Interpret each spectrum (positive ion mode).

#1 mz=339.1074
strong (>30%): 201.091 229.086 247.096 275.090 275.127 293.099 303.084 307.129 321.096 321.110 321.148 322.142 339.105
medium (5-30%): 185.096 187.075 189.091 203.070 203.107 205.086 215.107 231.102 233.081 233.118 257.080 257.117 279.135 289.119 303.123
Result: Ion formula probably C16H19O8+. Observed at 8.4 min.

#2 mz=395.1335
strong (>30%): 271.097 [C16H15O4+ (C3H8O5 lost)] 285.112 [C17H17O4+ (C2H6O5 lost)] 313.106 [C18H17O5+ (CH6O4 lost)] 331.079 331.115 349.089 349.130 [C18H21O7+ (CH2O2 lost)] 359.114 363.119 377.088 377.131
medium (5-30%): 227.107 [C15H15O2+ (C4H8O7 lost)] 229.086 [C14H13O3+ (C5H10O6 lost)] 241.122 [C16H17O2+ (C3H6O7 lost)] 243.102 [C15H15O3+ (C4H8O6 lost)] 257.117 [C16H17O3+ (C3H6O6 lost)] 259.097 [C15H15O4+ (C4H8O5 lost)] 275.128 [C16H19O4+ (C3H4O5 lost)] 285.076 [C16H13O5+ (C3H10O4 lost)] 287.092 [C16H15O5+ (C3H8O4 lost)] 287.128 [C17H19O4+ (C2H4O5 lost)] 289.106 [C16H17O5+ (C3H6O4 lost)] 303.086 [C16H15O6+ (C3H8O3 lost)] 303.123 [C17H19O5+ (C2H4O4 lost)] 317.114 341.102 [C19H17O6+ (3 H2O lost)] 359.076 377.171
Result: C19H23O9+; most likely C19H22O9 as [M+H]+. No structure assigned. Confidence 0.95. Observed at 8.4 min.

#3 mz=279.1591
strong (>30%): 149.023 [C8H5O3+ (C8H18O lost)]
medium (5-30%): 57.070 [C4H9+] 261.124
weak (<5%): 205.086 247.108
Result: C16H23O4+; most likely C16H22O4 as [M+H]+. No structure assigned. Likely class: Benzene and substituted derivatives. Confidence 0.90. Observed at 8.4 min.
Candidates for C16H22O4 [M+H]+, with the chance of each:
  Dibutyl phthalate, CCCCOC(=O)c1ccccc1C(=O)OCCCC (0.24)
  Octyl hydrogen phthalate, CCCCCCCCOC(=O)c1ccccc1C(=O)O (0.09)
  Butyl isobutyl phthalate, CCCCOC(=O)c1ccccc1C(=O)OCC(C)C (0.06)
  Diisobutyl phthalate, CC(C)COC(=O)c1ccccc1C(=O)OCC(C)C (0.05)
  not listed (0.56)

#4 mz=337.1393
strong (>30%): 337.140 [C16H21N2O6+ precursor]
medium (5-30%): 217.086 [C13H13O3+ (C3H8N2O3 lost)] 231.102 [C14H15O3+ (C2H6N2O3 lost)] 273.111 275.141 277.120 291.084 291.138 305.114 [C15H17N2O5+ (CH4O lost)] 319.132 320.113 [C16H18NO6+ (NH3 lost)]
weak (<5%): 185.096 [C13H13O+ (C3H8N2O5 lost)] 189.091 [C12H13O2+ (C4H8N2O4 lost)] 199.076 [C13H11O2+ (C3H10N2O4 lost)] 201.091 [C13H13O2+ (C3H8N2O4 lost)] 203.107 [C13H15O2+ (C3H6N2O4 lost)] 227.106 [C15H15O2+ (CH6N2O4 lost)] 229.086 [C14H13O3+ (C2H8N2O3 lost)] 229.123 [C15H17O2+ (CH4N2O4 lost)] 245.081 [C14H13O4+ (C2H8N2O2 lost)] 245.117 [C15H17O3+ (CH4N2O3 lost)] 255.102 287.103 [C15H15N2O4+ (CH6O2 lost)] 291.123 292.118 [C15H18NO5+ (CH3NO lost)] 293.150 [C15H21N2O4+ (CO2 lost)] 301.108 319.081
Result: Ion formula probably C16H21N2O6+. This scan alone may not settle the call. Confidence 0.88. Observed at 8.3 min.

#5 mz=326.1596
strong (>30%): 266.139 [C14H20NO4+ (C2H4O2 lost)] 326.159 [C16H24NO6+ precursor]
medium (5-30%): 88.039 [C3H6NO2+] 152.071 [C8H10NO2+ (C8H14O4 lost)] 161.096 [C11H13O+ (C5H11NO5 lost)] 191.107 [C12H15O2+ (C4H9NO4 lost)] 202.123 [C13H16NO+ (C3H8O5 lost)] 212.092 [C10H14NO4+ (C6H10O2 lost)] 220.133 [C13H18NO2+ (C3H6O4 lost)] 230.118 [C14H16NO2+ (C2H8O4 lost)] 248.092 [C13H14NO4+ (C3H10O2 lost)] 248.129 [C14H18NO3+ (C2H6O3 lost)] 262.106 280.117 280.153 290.101 294.097 308.113 308.148
weak (<5%): 126.055 [C6H8NO2+] 203.106 [C13H15O2+ (C3H9NO4 lost)] 220.096 [C12H14NO3+ (C4H10O3 lost)] 234.112 [C13H16NO3+ (C3H8O3 lost)] 262.143 [C15H20NO3+ (CH2O2 + H2O lost)] 266.103 [C13H16NO5+ (C3H8O lost)] 276.086 290.138 [C16H20NO4+ (2 H2O lost)] 308.076
Result: C16H24NO6+; most likely C16H23NO6 as [M+H]+. No structure assigned. Confidence 0.74. Observed at 8.3 min.

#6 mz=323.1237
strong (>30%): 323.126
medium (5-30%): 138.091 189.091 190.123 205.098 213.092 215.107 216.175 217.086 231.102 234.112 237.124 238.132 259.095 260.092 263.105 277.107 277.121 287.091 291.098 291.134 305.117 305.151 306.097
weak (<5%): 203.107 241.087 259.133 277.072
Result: Mass differences fit NH3 to 306.097, CH4O to 291.098, C3H2O3 to 237.124. Fragments with one fitting formula: 138.091 C8H12NO+. No formula scored well. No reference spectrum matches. Observed at 8.4 min.

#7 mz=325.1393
strong (>30%): 325.140 [C15H21N2O6+ precursor]
medium (5-30%): 179.118 [C10H15N2O+ (C5H6O5 lost)] 189.091 [C12H13O2+ (C3H8N2O4 lost)] 191.107 [C12H15O2+ (C3H6N2O4 lost)] 201.091 [C13H13O2+ (C2H8N2O4 lost)] 205.086 [C12H13O3+ (C3H8N2O3 lost)] 215.107 [C14H15O2+ (CH6N2O4 lost)] 217.087 [C13H13O3+ (C2H8N2O3 lost)] 219.102 [C13H15O3+ (C2H6N2O3 lost)] 233.081 [C13H13O4+ (C2H8N2O2 lost)] 233.117 [C14H17O3+ (CH4N2O3 lost)] 243.102 261.076 [C14H13O5+ (CH8N2O lost)] 261.110 262.108 [C14H16NO4+ (CH5NO2 lost)] 263.176 279.085 279.122 279.137 280.118 [C14H18NO5+ (CH3NO lost)] 289.104 290.102 [C15H16NO5+ (H2O + NH3 lost)] 293.113 [C14H17N2O5+ (CH4O lost)] 293.149 307.079 307.132 307.165 308.113 [C15H18NO6+ (NH3 lost)]
Result: Ion formula probably C15H21N2O6+. This scan alone may not settle the call. Confidence 0.74. Observed at 8.3 min.

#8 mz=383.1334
strong (>30%): 201.091 [C13H13O2+ (C5H10O7 lost)] 215.107 [C14H15O2+ (C4H8O7 lost)] 217.086 [C13H13O3+ (C5H10O6 lost)] 229.086 [C14H13O3+ (C4H10O6 lost)] 231.102 [C14H15O3+ (C4H8O6 lost)] 241.086 [C15H13O3+ (C3H10O6 lost)] 245.081 [C14H13O4+ (C4H10O5 lost)] 245.117 [C15H17O3+ (C3H6O6 lost)] 255.102 [C16H15O3+ (C2H8O6 lost)] 259.096 [C15H15O4+ (C3H8O5 lost)] 273.076 [C15H13O5+ (C3H10O4 lost)] 273.112 [C16H17O4+ (C2H6O5 lost)] 277.107 [C15H17O5+ (C3H6O4 lost)] 291.085 291.122 301.071 [C16H13O6+ (C2H10O3 lost)] 301.107 [C17H17O5+ (CH6O4 lost)] 319.081 [C16H15O7+ (C2H8O2 lost)] 319.116 329.102 [C18H17O6+ (3 H2O lost)] 337.090 337.129 [C17H21O7+ (CH2O2 lost)] 347.076 347.111 351.120 365.085 365.126 366.119
Result: C18H23O9+; most likely C18H22O9 as [M+H]+. No structure assigned. Confidence 0.87. Observed at 8.4 min.

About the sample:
Listed for the study as a whole: Synechococcus, environmental samples
Instrument: Q Exactive HF
Preparation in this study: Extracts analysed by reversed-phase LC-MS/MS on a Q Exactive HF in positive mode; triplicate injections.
Method: positive mode LC-MS/MS, Q Exactive HF
Material: marine dissolved organic matter
Dataset: DOM Interlab-LCMS 2021 - Lab24
